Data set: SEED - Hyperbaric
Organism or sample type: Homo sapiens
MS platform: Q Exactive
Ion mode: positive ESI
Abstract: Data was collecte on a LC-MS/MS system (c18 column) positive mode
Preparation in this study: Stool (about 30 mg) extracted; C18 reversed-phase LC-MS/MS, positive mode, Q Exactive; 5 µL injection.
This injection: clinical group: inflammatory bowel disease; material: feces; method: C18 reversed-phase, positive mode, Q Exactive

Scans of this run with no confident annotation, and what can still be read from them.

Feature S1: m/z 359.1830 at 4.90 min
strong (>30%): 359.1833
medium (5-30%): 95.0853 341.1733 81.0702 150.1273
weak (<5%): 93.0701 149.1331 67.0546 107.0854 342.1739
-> Tentative composition C19H28NaO5+. Estimated probability 0.86.
Assigned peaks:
  67.0546 = C5H7+
  81.0702 = C6H9+
  93.0701 = C7H9+
  95.0853 = C7H11+
  107.0854 = C8H11+
  149.1331 = C11H17+
  341.1733 = C19H26NaO4+ (loss of H2O)
  359.1833 = precursor

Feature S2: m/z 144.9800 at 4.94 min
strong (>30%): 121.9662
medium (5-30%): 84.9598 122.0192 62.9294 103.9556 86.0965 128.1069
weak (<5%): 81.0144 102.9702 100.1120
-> Likely inorganic or metal-containing ion. Estimated probability 0.80.

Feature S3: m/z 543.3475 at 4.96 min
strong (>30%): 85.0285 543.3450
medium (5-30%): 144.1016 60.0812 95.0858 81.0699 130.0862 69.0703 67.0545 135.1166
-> By mass alone: 135.1166 C10H15+, 130.0862 C6H12NO2+, 95.0858 C7H11+, 85.0285 C4H5O2+, 81.0699 C6H9+, 69.0703 C5H9+, 67.0545 C5H7+, 60.0812 C3H10N+. Possible markers: 85.0285 (the acylcarnitine marker). Candidate ion formulas, none certain: C28H51N2O6S+ 0.19.

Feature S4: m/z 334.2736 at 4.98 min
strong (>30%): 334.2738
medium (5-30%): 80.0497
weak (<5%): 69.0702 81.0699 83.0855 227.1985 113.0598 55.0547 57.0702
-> [M]+ of C21H36NO2; probably 16-pyridin-1-ium-1-ylhexadecanoic acid, O=C(O)CCCCCCCCCCCCCCC[n+]1ccccc1 or a near isomer. Estimated probability 0.73.
Assigned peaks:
  69.0702 = C5H9+
  80.0497 = C5H6N+
  334.2738 = precursor
Possible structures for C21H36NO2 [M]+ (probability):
  0.73 16-pyridin-1-ium-1-ylhexadecanoic acid, O=C(O)CCCCCCCCCCCCCCC[n+]1ccccc1
  0.27 other

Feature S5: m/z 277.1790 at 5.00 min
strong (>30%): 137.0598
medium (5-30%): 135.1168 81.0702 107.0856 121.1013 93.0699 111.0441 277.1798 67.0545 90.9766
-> Tentative composition C17H25O3+. A better scan would help confirm this. Estimated probability 0.84.
Assigned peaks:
  67.0545 = C5H7+
  81.0702 = C6H9+ (loss of C11H16O3)
  93.0699 = C7H9+ (loss of C10H16O3)
  107.0856 = C8H11+ (loss of C9H14O3)
  111.0441 = C6H7O2+ (loss of C11H18O)
  121.1013 = C9H13+ (loss of C8H12O3)
  135.1168 = C10H15+ (loss of C7H10O3)
  137.0598 = C8H9O2+ (loss of C9H16O)
  277.1798 = precursor

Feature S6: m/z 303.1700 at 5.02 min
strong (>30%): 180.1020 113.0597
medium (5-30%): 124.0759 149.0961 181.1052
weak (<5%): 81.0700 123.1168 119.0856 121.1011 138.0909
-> Tentative composition C17H23N2O3+. This spectrum alone may not be enough to confirm it. Estimated probability 0.64.
Assigned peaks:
  81.0700 = C6H9+
  113.0597 = C6H9O2+ (loss of C11H14N2O)
  124.0759 = C7H10NO+ (loss of C10H13NO2)
  149.0961 = C10H13O+ (loss of C7H10N2O2)
  180.1020 = C10H14NO2+ (loss of C7H9NO)
Possible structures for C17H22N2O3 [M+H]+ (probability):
  0.11 CCC1=C(C)C(=O)NC1=Cc1[nH]c(C)c(CCC(=O)O)c1C
  0.89 other

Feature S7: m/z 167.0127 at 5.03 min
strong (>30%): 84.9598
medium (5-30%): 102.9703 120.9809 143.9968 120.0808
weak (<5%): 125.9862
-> Likely inorganic or metal-containing ion. Estimated probability 0.80.

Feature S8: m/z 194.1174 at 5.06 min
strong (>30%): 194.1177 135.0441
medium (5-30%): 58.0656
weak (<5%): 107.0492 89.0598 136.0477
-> Tentatively (4-carboxyphenyl)methyl-trimethylazanium, C[N+](C)(C)Cc1ccc(C(=O)O)cc1 (C11H16NO2, [M]+). Estimated probability 0.58.
Assigned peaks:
  58.0656 = C3H8N+ (loss of C8H8O2)
  107.0492 = C7H7O+ (loss of C4H9NO)
  135.0441 = C8H7O2+ (loss of C3H9N)
  194.1177 = precursor
Possible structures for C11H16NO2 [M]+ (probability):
  0.58 (4-carboxyphenyl)methyl-trimethylazanium, C[N+](C)(C)Cc1ccc(C(=O)O)cc1
  0.06 (3-carboxyphenyl)methyl-trimethylazanium, C[N+](C)(C)Cc1cccc(C(=O)O)c1
  0.36 other

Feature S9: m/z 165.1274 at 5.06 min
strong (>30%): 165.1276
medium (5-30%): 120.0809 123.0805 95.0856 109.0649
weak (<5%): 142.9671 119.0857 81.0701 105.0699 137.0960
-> Losses from the precursor: C2H4 to 137.0960, C3H6 to 123.0805, C2H6O to 119.0857, C4H8 to 109.0649. By mass alone: 137.0960 C9H13O+, 123.0805 C8H11O+, 120.0809 C8H10N+, 119.0857 C9H11+, 109.0649 C7H9O+, 105.0699 C8H9+, 95.0856 C7H11+, 81.0701 C6H9+. Possible markers: 120.0809 (phenylalanine immonium).

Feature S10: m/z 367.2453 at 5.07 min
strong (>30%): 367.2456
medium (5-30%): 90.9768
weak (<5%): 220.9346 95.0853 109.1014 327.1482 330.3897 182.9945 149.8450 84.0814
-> Tentative composition C19H36NaO5+. This ion alone may not settle the call.

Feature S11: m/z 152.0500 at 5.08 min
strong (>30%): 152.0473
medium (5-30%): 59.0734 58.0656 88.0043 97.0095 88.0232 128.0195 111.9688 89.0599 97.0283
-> By mass alone: 89.0599 C4H9O2+, 58.0656 C3H8N+. Possible markers: 89.0599 (polyethylene glycol unit).

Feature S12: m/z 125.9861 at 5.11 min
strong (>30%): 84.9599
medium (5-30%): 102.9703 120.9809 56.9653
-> Probably not a sample metabolite as such: calcium adduct ion, CaC3H4NO2+. Estimated probability 0.65.

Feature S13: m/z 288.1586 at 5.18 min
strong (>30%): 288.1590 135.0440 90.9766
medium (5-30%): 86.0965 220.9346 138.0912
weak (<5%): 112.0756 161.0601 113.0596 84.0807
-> Likely Piperanine, O=C(C=CCCc1ccc2c(c1)OCO2)N1CCCCC1 (C17H21NO3, [M+H]+). Class: Benzodioxoles. Estimated probability 0.86.
Assigned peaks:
  86.0965 = C5H12N+
  112.0756 = C6H10NO+ (loss of C11H12O2)
  113.0596 = C6H9O2+ (loss of C11H13NO)
  135.0440 = C8H7O2+ methylenedioxybenzyl or methoxybenzoyl
  138.0912 = C8H12NO+ (loss of C9H10O2)
  161.0601 = C10H9O2+ (loss of C7H13NO)
  288.1590 = precursor
Possible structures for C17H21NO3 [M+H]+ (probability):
  0.86 Piperanine, O=C(C=CCCc1ccc2c(c1)OCO2)N1CCCCC1
  0.14 other

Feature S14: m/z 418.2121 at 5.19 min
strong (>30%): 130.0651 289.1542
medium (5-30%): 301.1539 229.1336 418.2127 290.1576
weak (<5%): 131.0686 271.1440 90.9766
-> Likely formula C25H27N3O3 ([M+H]+, ion C25H28N3O3+). Estimated probability 0.89.
Assigned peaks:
  130.0651 = C9H8N+
  229.1336 = C14H17N2O+ (loss of C11H11NO2)
  289.1542 = C16H21N2O3+ (loss of C9H7N)
  301.1539 = C17H21N2O3+ (loss of C8H7N)
  418.2127 = precursor

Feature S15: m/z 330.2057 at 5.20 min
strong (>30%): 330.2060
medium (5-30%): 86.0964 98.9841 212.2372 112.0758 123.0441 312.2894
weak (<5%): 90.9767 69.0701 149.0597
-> Likely formula C20H27NO3 ([M+H]+, ion C20H28NO3+). Estimated probability 0.77.
Assigned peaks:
  69.0701 = C5H9+
  86.0964 = C5H12N+
  112.0758 = C6H10NO+
  123.0441 = C7H7O2+
  149.0597 = C9H9O2+ (loss of C11H19NO)
  330.2060 = precursor
Possible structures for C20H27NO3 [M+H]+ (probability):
  0.15 O=C(C=CCCCCC=Cc1ccc(O)c(O)c1)N1CCCCC1 (in silico)
  0.03 Pipertipine, O=C(CCCCCC=Cc1ccc2c(c1)OCO2)N1CCCCC1
  0.82 other
